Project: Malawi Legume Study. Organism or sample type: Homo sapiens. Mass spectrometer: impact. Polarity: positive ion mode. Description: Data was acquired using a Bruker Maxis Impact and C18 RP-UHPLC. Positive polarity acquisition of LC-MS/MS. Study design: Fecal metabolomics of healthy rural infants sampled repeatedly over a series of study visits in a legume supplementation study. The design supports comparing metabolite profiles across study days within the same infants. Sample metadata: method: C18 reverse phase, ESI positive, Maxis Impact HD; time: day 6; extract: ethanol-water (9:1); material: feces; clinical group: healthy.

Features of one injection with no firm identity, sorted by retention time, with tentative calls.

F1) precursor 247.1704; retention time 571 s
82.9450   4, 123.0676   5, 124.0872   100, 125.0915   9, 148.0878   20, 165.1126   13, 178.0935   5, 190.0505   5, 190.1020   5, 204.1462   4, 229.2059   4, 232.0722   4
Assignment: Tentative composition C16H23O2+. A better scan would help confirm this.

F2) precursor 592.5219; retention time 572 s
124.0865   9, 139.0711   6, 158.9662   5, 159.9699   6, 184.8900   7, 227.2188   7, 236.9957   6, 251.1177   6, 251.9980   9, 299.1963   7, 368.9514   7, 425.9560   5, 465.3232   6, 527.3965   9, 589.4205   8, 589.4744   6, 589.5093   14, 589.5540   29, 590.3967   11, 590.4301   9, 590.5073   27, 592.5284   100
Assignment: Tentative composition C35H71NNaO4+. Another ion of the same compound would help confirm this.

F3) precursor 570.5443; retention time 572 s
254.2863   13 C17H36N+, 255.1889   8, 266.2840   32 C18H36N+, 268.2588   9, 283.2679   8, 284.2958   47 C18H38NO+, 285.2936   17, 298.3122   18 C19H40NO+, 299.1649   9, 302.3034   12 C18H40NO2+, 312.2622   9, 320.2971   8, 488.2279   9, 534.5196   10 C35H68NO2+ (2 H2O lost), 552.4707   11, 552.5338   71 C35H70NO3+ (H2O lost), 553.5377   25, 554.5510   8, 568.2732   10, 568.3323   11, 568.5548   20, 570.5496   100 precursor
Assignment: Probably Cer 35:0;O3, C35H71NO4, as [M+H]+.

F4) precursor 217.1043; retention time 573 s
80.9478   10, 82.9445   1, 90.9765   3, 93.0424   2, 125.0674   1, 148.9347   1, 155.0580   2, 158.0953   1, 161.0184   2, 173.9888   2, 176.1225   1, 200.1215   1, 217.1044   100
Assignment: Reads as inorganic or metal-containing ion.

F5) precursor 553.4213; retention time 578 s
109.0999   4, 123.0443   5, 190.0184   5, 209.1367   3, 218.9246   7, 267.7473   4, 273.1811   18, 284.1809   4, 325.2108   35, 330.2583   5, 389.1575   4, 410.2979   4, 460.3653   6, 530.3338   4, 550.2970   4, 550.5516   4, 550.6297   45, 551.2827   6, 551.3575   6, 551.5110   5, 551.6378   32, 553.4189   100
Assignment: Tentative composition C34H58NaO4+. A better scan would help confirm this.

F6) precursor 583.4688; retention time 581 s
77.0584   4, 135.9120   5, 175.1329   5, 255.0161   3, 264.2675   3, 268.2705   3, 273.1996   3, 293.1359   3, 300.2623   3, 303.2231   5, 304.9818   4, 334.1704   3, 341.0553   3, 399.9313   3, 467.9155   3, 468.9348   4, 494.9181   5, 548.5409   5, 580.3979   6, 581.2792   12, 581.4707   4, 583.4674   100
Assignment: Composition C36H64NaO4+; not identified further. Another ion of the same compound would help confirm this.

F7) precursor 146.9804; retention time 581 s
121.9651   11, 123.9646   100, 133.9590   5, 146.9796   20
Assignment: Reads as inorganic or metal-containing ion.

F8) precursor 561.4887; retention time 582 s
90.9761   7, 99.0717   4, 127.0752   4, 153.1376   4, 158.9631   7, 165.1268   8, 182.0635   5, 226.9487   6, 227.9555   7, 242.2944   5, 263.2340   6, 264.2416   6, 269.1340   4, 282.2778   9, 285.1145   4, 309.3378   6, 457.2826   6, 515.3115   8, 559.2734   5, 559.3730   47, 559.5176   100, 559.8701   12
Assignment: Tentative composition C36H65O4+. A better scan would help confirm this.

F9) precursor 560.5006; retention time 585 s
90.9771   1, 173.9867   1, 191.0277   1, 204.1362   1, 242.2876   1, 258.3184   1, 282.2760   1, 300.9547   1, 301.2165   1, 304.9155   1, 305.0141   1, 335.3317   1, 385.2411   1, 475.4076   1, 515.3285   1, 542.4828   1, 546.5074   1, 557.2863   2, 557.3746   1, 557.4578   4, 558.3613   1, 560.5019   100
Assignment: Tentative composition C36H66NO3+. A better scan would help confirm this.

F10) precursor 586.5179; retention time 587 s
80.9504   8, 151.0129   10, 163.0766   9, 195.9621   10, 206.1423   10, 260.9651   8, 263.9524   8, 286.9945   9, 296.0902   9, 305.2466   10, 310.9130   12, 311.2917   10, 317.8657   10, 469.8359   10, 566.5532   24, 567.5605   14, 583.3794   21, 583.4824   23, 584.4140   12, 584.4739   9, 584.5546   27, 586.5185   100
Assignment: Tentative composition C36H69NNaO3+. Another ion of the same compound would help confirm this. Some main peaks are unassigned, so the spectrum may be mixed.

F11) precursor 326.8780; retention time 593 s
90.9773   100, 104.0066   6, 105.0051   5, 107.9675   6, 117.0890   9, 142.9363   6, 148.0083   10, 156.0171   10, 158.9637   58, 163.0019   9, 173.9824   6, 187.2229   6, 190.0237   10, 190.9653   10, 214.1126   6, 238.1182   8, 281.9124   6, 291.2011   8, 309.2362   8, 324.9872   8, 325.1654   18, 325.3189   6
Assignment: Reads as salt cluster ion (C2H4O4Cl2F3Na3K+). A better scan would help confirm this.

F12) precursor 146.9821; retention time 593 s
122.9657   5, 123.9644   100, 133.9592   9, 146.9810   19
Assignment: Reads as inorganic or metal-containing ion.

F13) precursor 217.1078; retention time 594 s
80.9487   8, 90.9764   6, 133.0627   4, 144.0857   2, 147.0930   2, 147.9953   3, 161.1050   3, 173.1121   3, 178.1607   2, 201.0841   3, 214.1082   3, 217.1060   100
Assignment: Reads as inorganic or metal-containing ion. A better scan would help confirm this.

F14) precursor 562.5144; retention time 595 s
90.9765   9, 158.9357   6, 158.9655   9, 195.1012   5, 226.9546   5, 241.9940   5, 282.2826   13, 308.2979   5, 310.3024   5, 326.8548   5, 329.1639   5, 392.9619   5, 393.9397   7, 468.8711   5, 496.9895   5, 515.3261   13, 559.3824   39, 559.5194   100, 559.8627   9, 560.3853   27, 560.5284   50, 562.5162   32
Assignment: Tentative composition C36H68NO3+. A better scan would help confirm this. Some main peaks are unassigned, so the spectrum may be mixed.

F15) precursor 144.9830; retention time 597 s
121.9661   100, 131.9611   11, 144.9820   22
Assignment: Reads as inorganic or metal-containing ion.

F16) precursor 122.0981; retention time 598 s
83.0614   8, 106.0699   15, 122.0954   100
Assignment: Tentative composition C8H12N+.

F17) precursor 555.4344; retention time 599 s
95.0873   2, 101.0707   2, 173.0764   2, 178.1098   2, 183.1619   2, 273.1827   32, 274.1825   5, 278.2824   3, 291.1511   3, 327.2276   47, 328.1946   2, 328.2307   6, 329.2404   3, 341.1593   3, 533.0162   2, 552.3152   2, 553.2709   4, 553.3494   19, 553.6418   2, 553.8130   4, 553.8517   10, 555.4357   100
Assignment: Low-mass fragments fit 101.0707 C4H9N2O+, 95.0873 C7H11+.

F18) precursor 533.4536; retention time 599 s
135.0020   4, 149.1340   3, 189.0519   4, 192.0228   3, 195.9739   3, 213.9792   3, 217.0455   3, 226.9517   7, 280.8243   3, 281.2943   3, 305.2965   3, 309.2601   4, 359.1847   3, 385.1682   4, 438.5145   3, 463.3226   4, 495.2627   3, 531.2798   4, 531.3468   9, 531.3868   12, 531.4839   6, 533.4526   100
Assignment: Composition C32H62NaO4+; not identified further. Another ion of the same compound would help confirm this.

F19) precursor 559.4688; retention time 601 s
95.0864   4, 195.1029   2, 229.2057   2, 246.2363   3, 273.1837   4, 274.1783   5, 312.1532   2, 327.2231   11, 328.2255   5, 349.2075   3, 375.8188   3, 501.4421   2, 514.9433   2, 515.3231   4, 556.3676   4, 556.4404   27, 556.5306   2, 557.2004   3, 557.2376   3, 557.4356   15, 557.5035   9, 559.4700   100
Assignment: Tentative composition C36H63O4+. A better scan would help confirm this.

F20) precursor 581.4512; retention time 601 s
87.0423   6 C4H7O2+, 124.0851   5, 170.0849   5, 221.0677   5, 245.1127   5 C13H18NaO3+, 264.2729   7, 266.1074   5, 279.1567   5, 299.1944   26 C18H28NaO2+, 299.2995   5, 300.1969   22, 327.2281   71, 328.2342   7, 335.1821   5, 337.1004   11, 349.2377   8, 365.1899   5, 565.0087   6, 578.3662   6, 578.4086   6, 579.4144   7, 581.4547   100 precursor
Assignment: Tentative composition C36H62NaO4+. A better scan would help confirm this.
Candidates for C36H62O4 [M+Na]+, with the chance of each: 5% CCCCCC=CCC=CCC=CCC=CCCCC(=O)OC(CCCCCCCCCCCCC)CC(=O)O; 5% CCCCCC=CCC=CCC=CCC=CCCCC(=O)OC(CCCCCCCCCCCCCC)C(=O)O; 4% CCCCCC=CCC=CCC=CCC=CCCCC(=O)OC(CCCCCCCC)CCCCCCC(=O)O; 3% CCCCCC=CCC=CCC=CCC=CCCCC(=O)OC(CCCCCCCCC)CCCCCC(=O)O; 3% CCCCCC=CCC=CCC=CCC=CCCCC(=O)OC(CCCCC)CCCCCCCCCC(=O)O; 80% none of these

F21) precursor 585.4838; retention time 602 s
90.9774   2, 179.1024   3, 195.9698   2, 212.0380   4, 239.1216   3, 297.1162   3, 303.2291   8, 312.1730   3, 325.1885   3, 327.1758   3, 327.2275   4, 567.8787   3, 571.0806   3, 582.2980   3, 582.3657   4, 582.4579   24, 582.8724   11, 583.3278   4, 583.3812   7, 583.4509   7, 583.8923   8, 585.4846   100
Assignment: Tentative composition C36H66NaO4+. A better scan would help confirm this.

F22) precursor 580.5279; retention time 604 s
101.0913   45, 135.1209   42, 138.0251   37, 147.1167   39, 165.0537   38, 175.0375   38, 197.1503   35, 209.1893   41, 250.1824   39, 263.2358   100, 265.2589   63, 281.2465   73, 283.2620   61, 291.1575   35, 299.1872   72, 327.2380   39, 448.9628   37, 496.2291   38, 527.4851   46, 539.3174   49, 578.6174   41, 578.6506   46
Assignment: Tentative composition C36H70NO4+. A better scan would help confirm this.
